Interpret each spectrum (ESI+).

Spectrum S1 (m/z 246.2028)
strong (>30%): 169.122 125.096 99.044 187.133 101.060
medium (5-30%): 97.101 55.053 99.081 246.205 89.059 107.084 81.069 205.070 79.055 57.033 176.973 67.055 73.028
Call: Tentative composition C13H28NO3+. RT = 4.9 min.
Annotated peaks: 55.053 = C4H7+; 57.033 = C3H5O+; 67.055 = C5H7+; 73.028 = C3H5O2+; 81.069 = C6H9+; 97.101 = C7H13+; 99.044 = C5H7O2+; 99.081 = C6H11O+; 101.060 = C5H9O2+; 125.096 = C8H13O+; 169.122 = C10H17O2+ loss of C3H11NO; 187.133 = C10H19O3+ loss of C3H9N; 246.205 = C13H28NO3+ (precursor)

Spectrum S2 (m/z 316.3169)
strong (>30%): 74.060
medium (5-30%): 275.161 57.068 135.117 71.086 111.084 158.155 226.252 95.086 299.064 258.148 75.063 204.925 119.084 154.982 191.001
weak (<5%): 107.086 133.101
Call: Fragments with one fitting formula: 95.086 C7H11+, 74.060 C3H8NO+, 71.086 C5H11+. Ranked ion formulas (unconfirmed): C19H42NO2+, score 0.22. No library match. RT = 8.5 min

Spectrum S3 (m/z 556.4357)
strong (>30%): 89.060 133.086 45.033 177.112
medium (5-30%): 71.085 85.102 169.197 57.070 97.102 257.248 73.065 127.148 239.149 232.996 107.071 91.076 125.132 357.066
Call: Tentatively Octaethylene glycol monododecyl ether, CCCCCCCCCCCCOCCOCCOCCOCCOCCOCCOCCOCCO or a related isomer (C28H58O9, [M+NH4]+). Likely class: Organooxygen compounds. RT = 9.7 min.
Annotated peaks: 45.033 = C2H5O+; 57.070 = C4H9+; 71.085 = C5H11+; 73.065 = C4H9O+; 85.102 = C6H13+; 89.060 = C4H9O2+; 97.102 = C7H13+; 107.071 = C4H11O3+; 125.132 = C9H17+; 127.148 = C9H19+; 133.086 = C6H13O3+; 177.112 = C8H17O4+; 239.149 = C10H23O6+; 257.248 = C16H33O2+
Chance of each structure for C28H58O9 [M+NH4]+: Octaethylene glycol monododecyl ether, CCCCCCCCCCCCOCCOCCOCCOCCOCCOCCOCCOCCO: 0.69; something else: 0.31

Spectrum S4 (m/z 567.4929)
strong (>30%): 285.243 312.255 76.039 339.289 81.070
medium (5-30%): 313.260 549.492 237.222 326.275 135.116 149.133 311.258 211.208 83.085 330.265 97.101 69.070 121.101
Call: Fragments with one fitting formula: 149.133 C11H17+, 135.116 C10H15+, 121.101 C9H13+, 97.101 C7H13+, 83.085 C6H11+, 81.070 C6H9+, 76.039 C2H6NO2+, 69.070 C5H9+. No confident formula. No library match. RT = 11.9 min

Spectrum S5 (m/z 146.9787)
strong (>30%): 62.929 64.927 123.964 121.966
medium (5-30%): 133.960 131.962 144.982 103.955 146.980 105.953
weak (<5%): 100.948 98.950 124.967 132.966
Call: Reads as inorganic or metal-containing ion. RT = 12.7 min

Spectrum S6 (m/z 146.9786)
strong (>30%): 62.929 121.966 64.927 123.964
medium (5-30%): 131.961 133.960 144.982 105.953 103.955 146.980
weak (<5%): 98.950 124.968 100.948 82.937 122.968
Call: Reads as inorganic or metal-containing ion. RT = 13.9 min

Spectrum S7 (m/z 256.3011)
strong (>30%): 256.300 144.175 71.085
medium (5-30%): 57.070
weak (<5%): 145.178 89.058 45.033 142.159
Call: Fragments with one fitting formula: 144.175 C9H22N+, 71.085 C5H11+, 57.070 C4H9+. No confident formula. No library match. RT = 14.2 min

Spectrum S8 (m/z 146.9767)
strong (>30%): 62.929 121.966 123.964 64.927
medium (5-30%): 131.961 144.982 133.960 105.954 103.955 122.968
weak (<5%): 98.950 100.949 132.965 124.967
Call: Reads as inorganic or metal-containing ion. RT = 15.1 min

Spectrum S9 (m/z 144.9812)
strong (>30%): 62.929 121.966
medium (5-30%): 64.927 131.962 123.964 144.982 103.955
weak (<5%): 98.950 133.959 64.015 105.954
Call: Reads as inorganic or metal-containing ion. RT = 15.8 min

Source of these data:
Organism or sample type: Taonia atomaria
MS platform: LCMS q-Tof
Study design: Surface metabolome of the brown alga Taonia atomaria was monitored monthly from February to July 2017 at five Mediterranean sites with different trace metal contamination. The study relates surface metabolite profiles to season, site, and environmental parameters such as temperature and copper.
Preparation in this study: Fronds dipped 5 s in methanol; UHPLC (Kinetex phenylhexyl) with Bruker QToF Impact II, positive ESI; XCMS processing.
Extract: methanol, 5 s dip
Material: algal surface extract
Project: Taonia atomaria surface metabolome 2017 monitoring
